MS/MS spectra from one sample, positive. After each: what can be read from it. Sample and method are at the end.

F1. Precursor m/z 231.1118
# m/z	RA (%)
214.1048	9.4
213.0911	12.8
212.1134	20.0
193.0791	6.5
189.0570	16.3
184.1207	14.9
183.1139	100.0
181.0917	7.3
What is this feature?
Candidate ion formulas, none certain: C13H15N2O2+ (31% of fragment height). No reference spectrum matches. Observed at 167 s.

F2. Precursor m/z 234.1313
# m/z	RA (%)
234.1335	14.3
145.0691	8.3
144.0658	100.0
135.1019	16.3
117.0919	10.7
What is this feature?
Candidate ion formulas, none certain: C10H20NO5+ (56% of fragment height). Top candidate: [M+H]+ of C10H19NO5. Under C10H20NO5+: assigned ions: 144.0658 C6H10NO3+, 135.1019 C6H15O3+, 117.0919 C6H13O2+. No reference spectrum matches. Observed at 156 s.

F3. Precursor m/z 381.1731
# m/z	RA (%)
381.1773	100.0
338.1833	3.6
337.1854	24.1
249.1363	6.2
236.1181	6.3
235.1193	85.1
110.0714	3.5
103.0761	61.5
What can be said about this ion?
Losses from the precursor: CO2 to 337.1854, C6H10O4 to 235.1193. Candidate ion formulas, none certain: C17H25N4O6+ (90% of fragment height). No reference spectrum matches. Observed at 153 s.

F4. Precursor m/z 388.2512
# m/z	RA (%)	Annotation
386.1386	11.1
372.2188	14.3
371.2310	100.0	C16H35O9+ loss of NH3
211.1428	19.7
204.1273	9.9
201.0719	10.0
178.0822	11.1
177.1141	16.5	C8H17O4+ (piece *CCOCCOCCOCCO)
133.0876	11.4	C6H13O3+ (piece *CCOCCOCCO)
89.0617	29.2
What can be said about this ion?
Likely Octaethylene glycol, OCCOCCOCCOCCOCCOCCOCCOCCO (C16H34O9, [M+NH4]+). A better scan would help confirm this. Observed at 159 s.
Structure candidates for C16H34O9 [M+NH4]+, most likely first: Octaethylene glycol, OCCOCCOCCOCCOCCOCCOCCOCCO 0.83; something else 0.17

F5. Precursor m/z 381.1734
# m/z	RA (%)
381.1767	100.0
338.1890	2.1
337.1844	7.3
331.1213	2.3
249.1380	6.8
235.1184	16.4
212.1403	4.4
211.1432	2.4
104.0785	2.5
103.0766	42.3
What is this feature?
Losses from the precursor: CO2 to 337.1844, C6H10O4 to 235.1184. No confident formula. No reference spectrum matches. Observed at 160 s.

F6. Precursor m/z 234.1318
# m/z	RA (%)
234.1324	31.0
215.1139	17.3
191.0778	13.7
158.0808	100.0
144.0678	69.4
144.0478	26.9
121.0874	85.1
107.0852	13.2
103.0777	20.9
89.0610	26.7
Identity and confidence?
No confident formula. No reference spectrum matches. Observed at 154 s.

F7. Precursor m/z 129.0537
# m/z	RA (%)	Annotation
129.0547	75.8	precursor
102.0631	6.0
101.0605	100.0	C5H9O2+ loss of CO
Which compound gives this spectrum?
Ion C6H9O3+, likely [M+H]+ of C6H8O3; structure open. Observed at 175 s.
Structure candidates for C6H8O3 [M+H]+, most likely first: Furaneol, CC1=C(O)C(=O)C(C)O1 0.37; 5-hydroxy-3,4-dimethyl-3H-furan-2-one, CC1=C(O)OC(=O)C1C 0.04; 3-ethenyl-1,4-dioxan-2-one, C=CC1OCCOC1=O 0.03; something else 0.56

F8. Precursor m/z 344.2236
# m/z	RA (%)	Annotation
344.2199	12.2
328.2059	14.6
327.2026	100.0	C14H31O8+ loss of NH3
321.0866	13.3
317.0750	17.6
309.1590	9.6
306.1451	9.6
293.0786	11.2
283.1007	9.6
163.0779	18.1
Annotation?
Likely heptaethylene glycol, OCCOCCOCCOCCOCCOCCOCCO (C14H30O8, [M+NH4]+). A better scan would help confirm this. Observed at 151 s.
Structure candidates for C14H30O8 [M+NH4]+, most likely first: heptaethylene glycol, OCCOCCOCCOCCOCCOCCOCCO 0.88; something else 0.12

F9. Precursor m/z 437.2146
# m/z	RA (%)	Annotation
220.1140	15.4
219.1131	100.0	C12H15N2O2+
191.1179	16.2	C11H15N2O+
174.0948	5.5
120.0805	15.9	C8H10N+
Which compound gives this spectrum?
Tentative composition C24H29N4O4+. Another ion of the same compound would help confirm this. Observed at 153 s.

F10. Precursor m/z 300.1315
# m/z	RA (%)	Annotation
300.1342	100.0
285.0961	7.0
283.1078	56.5	C16H15N2O3+ loss of NH3
282.1245	77.5	C16H16N3O2+ loss of H2O
265.0960	10.2	C16H13N2O2+ loss of H2O + NH3
255.1252	7.6
239.0838	9.0	C14H11N2O2+ loss of C2H7NO
185.0645	15.8
175.0907	12.8
167.0608	20.5	C11H7N2+
What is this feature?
Tentative composition C16H18N3O3+. Observed at 159 s.

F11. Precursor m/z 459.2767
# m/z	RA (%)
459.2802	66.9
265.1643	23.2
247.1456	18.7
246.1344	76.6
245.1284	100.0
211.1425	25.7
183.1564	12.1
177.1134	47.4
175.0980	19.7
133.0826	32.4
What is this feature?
Tentative composition C20H43O11+. A better scan would help confirm this. Some main peaks are unassigned, so the spectrum may be mixed. Observed at 172 s.

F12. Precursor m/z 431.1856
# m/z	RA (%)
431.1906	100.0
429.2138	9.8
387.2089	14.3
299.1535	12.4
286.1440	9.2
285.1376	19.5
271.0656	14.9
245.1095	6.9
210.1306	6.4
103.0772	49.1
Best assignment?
Low-mass fragments fit 103.0772 C5H11O2+. No confident formula. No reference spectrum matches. Observed at 194 s.

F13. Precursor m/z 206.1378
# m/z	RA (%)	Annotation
206.1378	34.1	precursor
188.1056	6.3
166.1304	5.2
164.0742	5.1
127.0726	5.5
120.0836	6.9
117.0690	6.3	C9H9+ loss of H11NO4
116.0712	100.0	C5H10NO2+ loss of C4H10O2
88.0722	6.9
What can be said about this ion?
Tentative composition C9H20NO4+. Observed at 189 s.

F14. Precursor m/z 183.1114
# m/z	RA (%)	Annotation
183.1140	100.0	precursor
165.0895	5.4
159.9711	4.0
156.1206	4.8
155.1186	43.9	C8H15N2O+ loss of CO
141.9622	4.5
127.1192	7.4
105.0686	3.8	C8H9+ loss of CH6N2O2
99.0555	12.5	C4H7N2O+ loss of C5H8O
87.0533	4.6
What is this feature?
Tentative composition C9H15N2O2+. Observed at 151 s.

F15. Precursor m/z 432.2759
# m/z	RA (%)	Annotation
432.2816	60.9	precursor
416.2570	28.0
415.2540	100.0	C18H39O10+ loss of NH3
324.1581	7.7
230.1544	9.8	C15H20NO+
230.1054	7.9
211.1450	20.5
177.1117	25.0	C8H17O4+
133.0850	12.0	C6H13O3+
85.0303	7.7
Which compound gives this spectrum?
Tentatively Nonaethylene glycol, OCCOCCOCCOCCOCCOCCOCCOCCOCCO (C18H38O10, [M+NH4]+). A better scan would help confirm this. Observed at 166 s.
Structure candidates for C18H38O10 [M+NH4]+, most likely first: Nonaethylene glycol, OCCOCCOCCOCCOCCOCCOCCOCCOCCO 0.61; something else 0.39

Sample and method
Organism: Staphylococcus aureus
MS platform: maXis
Preparation in this study: Mouse samples and SA113 culture extracts (EtOAc/CHCl3 or MeOH) analysed by LC-MS on a maXis qTOF instrument.
This injection: extract: ethyl acetate/chloroform; strain: SA113
Data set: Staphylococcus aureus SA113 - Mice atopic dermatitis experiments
Tags: atopic dermatitis, Staphylococcus aureus
